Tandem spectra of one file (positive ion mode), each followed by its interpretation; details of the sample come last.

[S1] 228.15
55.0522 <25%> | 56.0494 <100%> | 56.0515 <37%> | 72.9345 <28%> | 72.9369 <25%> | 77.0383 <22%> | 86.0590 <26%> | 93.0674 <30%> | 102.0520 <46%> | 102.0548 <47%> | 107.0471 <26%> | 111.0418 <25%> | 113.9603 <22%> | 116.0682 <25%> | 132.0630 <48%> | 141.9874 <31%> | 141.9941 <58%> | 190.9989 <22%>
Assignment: Fragments with one fitting formula: 77.0383 C6H5+, 56.0494 C3H6N+. Formula: undetermined. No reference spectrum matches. Eluted at 6.3 min.

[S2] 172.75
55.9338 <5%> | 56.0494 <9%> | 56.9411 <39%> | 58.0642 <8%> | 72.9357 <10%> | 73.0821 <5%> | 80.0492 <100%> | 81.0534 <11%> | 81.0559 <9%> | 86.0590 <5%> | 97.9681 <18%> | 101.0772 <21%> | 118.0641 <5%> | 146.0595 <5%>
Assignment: Formula: undetermined. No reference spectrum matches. Eluted at 6.3 min.

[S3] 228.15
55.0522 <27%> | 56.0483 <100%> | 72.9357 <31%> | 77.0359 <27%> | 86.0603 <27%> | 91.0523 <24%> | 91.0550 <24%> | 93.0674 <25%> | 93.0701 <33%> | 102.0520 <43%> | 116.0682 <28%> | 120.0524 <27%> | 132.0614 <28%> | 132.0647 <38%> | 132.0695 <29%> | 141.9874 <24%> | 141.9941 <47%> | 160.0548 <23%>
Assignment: Fragments with one fitting formula: 93.0701 C7H9+. Formula: undetermined. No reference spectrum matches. Eluted at 6.3 min.

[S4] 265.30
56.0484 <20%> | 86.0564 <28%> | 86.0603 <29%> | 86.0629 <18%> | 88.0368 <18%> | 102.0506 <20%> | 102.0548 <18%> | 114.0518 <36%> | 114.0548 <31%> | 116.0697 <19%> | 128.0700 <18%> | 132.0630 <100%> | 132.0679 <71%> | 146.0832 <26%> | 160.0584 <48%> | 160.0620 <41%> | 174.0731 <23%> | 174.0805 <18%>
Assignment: Formula: undetermined. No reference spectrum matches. Eluted at 6.3 min.

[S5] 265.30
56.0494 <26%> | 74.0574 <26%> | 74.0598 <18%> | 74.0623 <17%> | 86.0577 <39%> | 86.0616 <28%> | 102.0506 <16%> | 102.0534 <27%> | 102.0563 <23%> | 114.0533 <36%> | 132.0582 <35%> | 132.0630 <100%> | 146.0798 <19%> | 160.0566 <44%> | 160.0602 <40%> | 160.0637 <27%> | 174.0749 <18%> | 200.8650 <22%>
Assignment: Fragments with one fitting formula: 56.0494 C3H6N+. Formula: undetermined. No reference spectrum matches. Eluted at 6.3 min.

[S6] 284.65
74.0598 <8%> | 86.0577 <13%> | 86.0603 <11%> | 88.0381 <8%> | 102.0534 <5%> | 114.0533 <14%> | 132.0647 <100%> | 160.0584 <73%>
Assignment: Fragments with one fitting formula: 74.0598 C3H8NO+. Formula: undetermined. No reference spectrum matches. Eluted at 6.3 min.

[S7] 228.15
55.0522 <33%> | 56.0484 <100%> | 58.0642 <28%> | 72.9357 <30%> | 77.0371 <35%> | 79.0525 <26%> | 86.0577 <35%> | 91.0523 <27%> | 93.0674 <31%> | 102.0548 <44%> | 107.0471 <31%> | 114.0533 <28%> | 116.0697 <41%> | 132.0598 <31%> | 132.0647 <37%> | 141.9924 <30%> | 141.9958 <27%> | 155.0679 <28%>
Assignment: Formula: undetermined. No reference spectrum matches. Eluted at 6.3 min.

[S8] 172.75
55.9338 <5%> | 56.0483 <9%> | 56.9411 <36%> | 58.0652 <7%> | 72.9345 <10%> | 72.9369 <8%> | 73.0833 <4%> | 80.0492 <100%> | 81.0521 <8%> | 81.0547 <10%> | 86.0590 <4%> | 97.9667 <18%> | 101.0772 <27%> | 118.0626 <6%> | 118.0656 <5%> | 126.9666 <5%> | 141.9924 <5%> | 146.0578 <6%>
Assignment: Formula: undetermined. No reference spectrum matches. Eluted at 6.3 min.

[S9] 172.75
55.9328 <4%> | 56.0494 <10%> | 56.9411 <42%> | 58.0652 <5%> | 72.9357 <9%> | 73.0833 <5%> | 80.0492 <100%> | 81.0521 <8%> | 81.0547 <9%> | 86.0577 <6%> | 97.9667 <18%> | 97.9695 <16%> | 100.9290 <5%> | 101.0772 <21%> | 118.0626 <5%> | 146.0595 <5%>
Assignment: Formula: undetermined. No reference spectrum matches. Eluted at 6.3 min.

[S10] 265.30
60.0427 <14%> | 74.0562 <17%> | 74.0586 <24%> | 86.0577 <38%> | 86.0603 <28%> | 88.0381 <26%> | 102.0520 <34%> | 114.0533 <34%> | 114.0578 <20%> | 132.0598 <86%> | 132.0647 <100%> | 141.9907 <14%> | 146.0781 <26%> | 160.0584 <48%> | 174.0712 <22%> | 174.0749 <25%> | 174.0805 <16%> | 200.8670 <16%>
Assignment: Formula: undetermined. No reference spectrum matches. Eluted at 6.3 min.

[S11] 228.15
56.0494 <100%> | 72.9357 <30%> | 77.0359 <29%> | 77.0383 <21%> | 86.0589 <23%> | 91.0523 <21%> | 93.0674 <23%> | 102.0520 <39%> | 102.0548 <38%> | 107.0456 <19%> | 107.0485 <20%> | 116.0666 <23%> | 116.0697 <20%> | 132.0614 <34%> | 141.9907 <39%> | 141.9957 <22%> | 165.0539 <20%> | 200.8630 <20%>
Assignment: Fragments with one fitting formula: 77.0383 C6H5+, 56.0494 C3H6N+. Formula: undetermined. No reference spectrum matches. Eluted at 6.3 min.

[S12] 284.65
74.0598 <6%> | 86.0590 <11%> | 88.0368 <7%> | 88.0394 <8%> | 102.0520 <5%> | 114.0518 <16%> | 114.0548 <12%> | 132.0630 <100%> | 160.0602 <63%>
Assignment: Fragments with one fitting formula: 74.0598 C3H8NO+. Formula: undetermined. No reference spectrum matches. Eluted at 6.3 min.

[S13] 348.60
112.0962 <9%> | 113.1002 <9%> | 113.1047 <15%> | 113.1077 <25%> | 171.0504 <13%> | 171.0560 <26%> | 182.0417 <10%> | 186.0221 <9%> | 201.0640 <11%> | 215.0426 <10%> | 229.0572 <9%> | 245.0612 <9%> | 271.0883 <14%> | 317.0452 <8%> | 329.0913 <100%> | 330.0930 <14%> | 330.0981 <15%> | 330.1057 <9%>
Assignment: Fragments with one fitting formula: 113.1077 C6H13N2+. Formula: undetermined. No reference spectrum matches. Eluted at 6.3 min.

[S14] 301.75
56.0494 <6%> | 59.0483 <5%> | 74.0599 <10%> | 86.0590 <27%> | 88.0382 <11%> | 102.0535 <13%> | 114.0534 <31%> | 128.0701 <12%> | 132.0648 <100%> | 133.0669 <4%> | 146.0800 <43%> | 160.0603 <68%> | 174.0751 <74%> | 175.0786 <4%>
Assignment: Fragments with one fitting formula: 74.0599 C3H8NO+, 56.0494 C3H6N+. Formula: undetermined. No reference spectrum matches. Eluted at 6.2 min.

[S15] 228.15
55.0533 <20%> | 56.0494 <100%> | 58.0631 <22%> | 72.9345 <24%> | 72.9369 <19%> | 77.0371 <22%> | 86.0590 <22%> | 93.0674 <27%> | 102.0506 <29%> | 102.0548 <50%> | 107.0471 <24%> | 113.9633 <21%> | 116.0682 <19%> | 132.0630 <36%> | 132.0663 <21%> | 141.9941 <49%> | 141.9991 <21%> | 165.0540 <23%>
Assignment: Fragments with one fitting formula: 56.0494 C3H6N+. Formula: undetermined. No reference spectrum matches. Eluted at 6.3 min.

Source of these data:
Species named by the depositors: Water
Preparation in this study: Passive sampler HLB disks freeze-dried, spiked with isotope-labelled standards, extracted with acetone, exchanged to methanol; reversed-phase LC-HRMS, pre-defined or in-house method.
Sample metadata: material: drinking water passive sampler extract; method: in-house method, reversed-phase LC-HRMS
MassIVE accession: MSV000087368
